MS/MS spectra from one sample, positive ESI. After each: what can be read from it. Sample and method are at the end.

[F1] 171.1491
55.0550 (11) [C4H7+]
72.0450 (99) [C3H6NO+ (loss of C6H13N)]
83.0860 (26) [C6H11+ (loss of C3H8N2O)]
89.0714 (100) [C3H9N2O+ (loss of C6H10)]
143.0855 (11)
148.9772 (7)
156.0928 (10)
171.1491 (88) [precursor]
Result: Ion C9H19N2O+, likely [M+H]+ of C9H18N2O; structure open. Eluted at 7.0 min.
Ranked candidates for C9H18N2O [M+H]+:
3-Cyclohexyl-1,1-dimethylurea, CN(C)C(=O)NC1CCCCC1: 0.23
none of these: 0.77

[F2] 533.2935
74.0971 (5)
389.2504 (100) [C18H38NaO7+]
461.1983 (5)
461.2720 (78) [C21H42NaO9+ (loss of C3H4O2)]
533.2914 (62) [precursor]
Result: Tentative composition C24H46NaO11+. A better scan would help confirm this. Eluted at 7.1 min.

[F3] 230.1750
57.0705 (29) [C4H9+ from *C(C)CC]
62.0608 (19) [C2H8NO+]
71.0861 (12) [C5H11+]
85.1017 (5) [C6H13+]
95.0860 (5) [C7H11+]
100.0396 (11) [C4H6NO2+]
130.1228 (100) [C7H16NO+ from *N1CCCCC1CCO]
130.1591 (5) [C8H20N+]
145.1009 (4) [C11H13+ (loss of CH11NO3)]
156.1018 (19) [C8H14NO2+ from *C(=O)N1CCCCC1CCO]
212.1649 (39) [C12H22NO2+ (loss of H2O)]
212.2367 (19)
218.9194 (12)
Result: [M+H]+ of C12H23NO3, probably Icaridin, CCC(C)OC(=O)N1CCCCC1CCO. Class: Piperidines. Eluted at 7.1 min.
Ranked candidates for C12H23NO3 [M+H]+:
Icaridin, CCC(C)OC(=O)N1CCCCC1CCO: 0.71
none of these: 0.29

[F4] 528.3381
59.0498 (100) [C3H7O+]
87.0445 (30) [C4H7O2+]
103.0757 (19) [C5H11O2+]
117.0915 (6) [C6H13O2+]
131.0703 (69) [C6H11O3+]
141.0909 (6) [C8H13O2+]
Result: Ion C24H50NO11+, likely [M+NH4]+ of C24H46O11; structure open. Eluted at 7.2 min.

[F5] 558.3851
57.0341 (6) [C3H5O+]
59.0499 (100) [C3H7O+]
69.0703 (5) [C5H9+]
74.0969 (8)
89.0601 (5) [C4H9O2+]
103.0754 (10) [C5H11O2+]
115.0753 (4) [C6H11O2+]
117.0549 (51) [C5H9O3+]
117.0910 (6) [C6H13O2+]
131.0704 (25) [C6H11O3+]
141.0907 (8) [C8H13O2+]
197.1535 (5) [C12H21O2+]
Result: Ion C26H56NO11+, likely [M+NH4]+ of C26H52O11; structure open. Eluted at 7.1 min.
Ranked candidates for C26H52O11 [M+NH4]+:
CC(O)COC(C)COC(C)COC(C)COC(C)COC(C)COC(C)COC(C)COCC(=O)O (in silico): 0.11
CC(CO)OCC(C)OCC(C)OCC(C)OCC(C)OCC(C)OCC(C)OCC(C)OCC(=O)O (in silico): 0.03
none of these: 0.86

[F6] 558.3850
59.0498 (100) [C3H7O+]
73.0653 (5) [C4H9O+]
103.0757 (9) [C5H11O2+]
117.0549 (29) [C5H9O3+]
117.0913 (8) [C6H13O2+]
131.0704 (31) [C6H11O3+]
Result: Ion C26H56NO11+, likely [M+NH4]+ of C26H52O11; structure open. Eluted at 7.2 min.
Ranked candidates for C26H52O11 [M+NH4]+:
CC(O)COC(C)COC(C)COC(C)COC(C)COC(C)COC(C)COC(C)COCC(=O)O (in silico): 0.11
CC(CO)OCC(C)OCC(C)OCC(C)OCC(C)OCC(C)OCC(C)OCC(C)OCC(=O)O (in silico): 0.03
none of these: 0.86

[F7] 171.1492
55.0549 (12) [C4H7+]
69.0704 (5) [C5H9+]
72.0450 (90) [C3H6NO+ (loss of C6H13N)]
83.0860 (27) [C6H11+ (loss of C3H8N2O)]
89.0715 (100) [C3H9N2O+ (loss of C6H10)]
143.0856 (9)
148.9772 (6)
156.0935 (9)
171.1492 (93) [precursor]
Result: Ion C9H19N2O+, likely [M+H]+ of C9H18N2O; structure open. Eluted at 7.1 min.
Ranked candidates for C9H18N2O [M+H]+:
3-Cyclohexyl-1,1-dimethylurea, CN(C)C(=O)NC1CCCCC1: 0.23
none of these: 0.77

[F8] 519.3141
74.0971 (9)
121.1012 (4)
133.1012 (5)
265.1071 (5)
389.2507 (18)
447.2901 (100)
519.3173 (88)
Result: The ion is C24H48NaO10+. This ion alone may not settle the call. Eluted at 7.1 min.

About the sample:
Source given for the study: environmental samples
MS platform: Q Exactive HF
Preparation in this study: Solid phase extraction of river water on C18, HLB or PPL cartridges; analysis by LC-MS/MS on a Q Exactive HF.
Extract: HLB solid phase extraction
Material: river water dissolved organic matter
Study: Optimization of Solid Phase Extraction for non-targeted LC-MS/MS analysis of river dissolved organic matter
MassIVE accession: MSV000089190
